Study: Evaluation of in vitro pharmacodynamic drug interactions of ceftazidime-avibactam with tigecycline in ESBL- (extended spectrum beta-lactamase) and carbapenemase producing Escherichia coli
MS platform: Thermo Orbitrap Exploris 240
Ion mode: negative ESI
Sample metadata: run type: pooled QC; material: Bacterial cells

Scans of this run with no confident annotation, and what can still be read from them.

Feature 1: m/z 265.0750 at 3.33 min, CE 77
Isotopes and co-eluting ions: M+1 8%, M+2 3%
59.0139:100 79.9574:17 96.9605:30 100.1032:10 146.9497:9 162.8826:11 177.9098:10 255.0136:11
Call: Likely formula C10H18O6S ([M-H]-, ion C10H17O6S-). A better scan would help confirm this.
Fragment ions: 59.0139 C2H3O2- | 96.9605 HO4S-

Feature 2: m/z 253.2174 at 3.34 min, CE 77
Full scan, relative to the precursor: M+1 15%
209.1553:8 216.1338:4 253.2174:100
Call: Ion formula C16H29O2-; adduct and structure open. A better scan would help confirm this.
Fragment ions: 209.1553 C13H21O2- loss of C3H8 | 253.2174 C16H29O2- (precursor)

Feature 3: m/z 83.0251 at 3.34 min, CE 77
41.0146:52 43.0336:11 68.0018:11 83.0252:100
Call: Likely formula C3H4N2O ([M-H]-, ion C3H3N2O-).
Chance of each structure for C3H4N2O [M-H]-: 0.28 1,3-Dihydroimidazol-2-one, O=c1[nH]cc[nH]1 | 0.05 Cyanoacetamide, N#CCC(N)=O | 0.67 none of these
Fragment ions: 68.0018 C2N2O-• | 83.0252 C3H3N2O- (precursor)

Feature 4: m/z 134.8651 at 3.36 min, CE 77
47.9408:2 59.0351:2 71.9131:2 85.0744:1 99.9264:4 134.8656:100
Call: Likely inorganic or metal-containing ion. The spectrum may be mixed.

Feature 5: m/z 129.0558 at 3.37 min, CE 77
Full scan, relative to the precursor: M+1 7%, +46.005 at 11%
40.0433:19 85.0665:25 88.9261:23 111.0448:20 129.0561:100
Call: Likely formula C6H10O3 ([M-H]-, ion C6H9O3-).
Chance of each structure for C6H10O3 [M-H]-: 0.22 6-Oxohexanoic acid, O=CCCCCC(=O)O | 0.08 2-methyl-3-oxopentanoic acid, CCC(=O)C(C)C(=O)O | 0.07 [(1S)-2,2-dimethylcyclopropyl] hydrogen carbonate, CC1(C)CC1OC(=O)O | 0.06 3-Oxohexanoic acid, CCCC(=O)CC(=O)O | 0.57 none of these
Fragment ions: 85.0665 C5H9O- loss of CO2 | 111.0448 C6H7O2- loss of H2O | 129.0561 C6H9O3- (precursor)

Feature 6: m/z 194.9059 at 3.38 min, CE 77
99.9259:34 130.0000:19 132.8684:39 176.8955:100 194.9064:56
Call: Likely inorganic or metal-containing ion. A better scan would help confirm this.

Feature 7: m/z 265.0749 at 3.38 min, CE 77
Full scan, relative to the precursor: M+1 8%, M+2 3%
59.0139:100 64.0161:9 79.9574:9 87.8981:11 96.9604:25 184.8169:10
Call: Likely formula C10H18O6S ([M-H]-, ion C10H17O6S-). A better scan would help confirm this.
Fragment ions: 59.0139 C2H3O2- | 96.9604 HO4S-

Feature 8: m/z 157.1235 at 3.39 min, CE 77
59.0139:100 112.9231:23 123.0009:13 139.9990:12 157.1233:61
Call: Likely formula C9H18O2 ([M-H]-, ion C9H17O2-). The spectrum may be mixed.
Chance of each structure for C9H18O2 [M-H]-: 0.28 Heptyl acetate, CCCCCCCOC(C)=O | 0.72 none of these
Fragment ions: 59.0139 C2H3O2- loss of C7H14 | 157.1233 C9H17O2- (precursor)

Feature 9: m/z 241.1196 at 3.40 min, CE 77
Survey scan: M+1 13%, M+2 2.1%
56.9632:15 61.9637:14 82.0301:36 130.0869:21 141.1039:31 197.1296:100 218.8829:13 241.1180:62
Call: Ranked ion formulas (unconfirmed): C11H17N2O4- (score 0.77, explains 58%). The first would be C11H18N2O4 as [M-H]-. Under C11H17N2O4-: fragment formulas: 197.1296 C10H17N2O2-, 141.1039 C7H13N2O-, 130.0869 C6H12NO2-, 82.0301 C4H4NO-. Neutral losses: CO2 to 197.1296.

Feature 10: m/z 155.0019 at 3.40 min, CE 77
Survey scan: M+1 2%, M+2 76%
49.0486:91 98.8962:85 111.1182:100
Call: Tentative composition C3H7O5S-. A better scan would help confirm this. Some main peaks are unassigned, so the spectrum may be mixed.

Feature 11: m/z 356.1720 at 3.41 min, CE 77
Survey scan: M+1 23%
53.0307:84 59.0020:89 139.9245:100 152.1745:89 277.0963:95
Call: Tentative composition C17H26NO7-. A better scan would help confirm this. Some main peaks are unassigned, so the spectrum may be mixed.

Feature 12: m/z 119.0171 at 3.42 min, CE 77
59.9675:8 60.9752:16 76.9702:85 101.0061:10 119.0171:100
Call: Tentative composition C4H7O2S-.
Fragment ions: 60.9752 CHOS- loss of C3H6O | 76.9702 CHO2S- loss of C3H6 | 101.0061 C4H5OS- loss of H2O | 119.0171 C4H7O2S- (precursor)

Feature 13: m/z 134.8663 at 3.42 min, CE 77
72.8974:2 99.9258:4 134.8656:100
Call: Likely inorganic or metal-containing ion. A better scan would help confirm this. The spectrum may be mixed.

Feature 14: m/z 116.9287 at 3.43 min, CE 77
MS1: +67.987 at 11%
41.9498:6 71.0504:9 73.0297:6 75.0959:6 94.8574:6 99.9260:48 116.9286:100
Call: Not annotated.

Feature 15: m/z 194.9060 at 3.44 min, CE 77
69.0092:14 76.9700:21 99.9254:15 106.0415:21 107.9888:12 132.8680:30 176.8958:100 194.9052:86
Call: Likely inorganic or metal-containing ion.
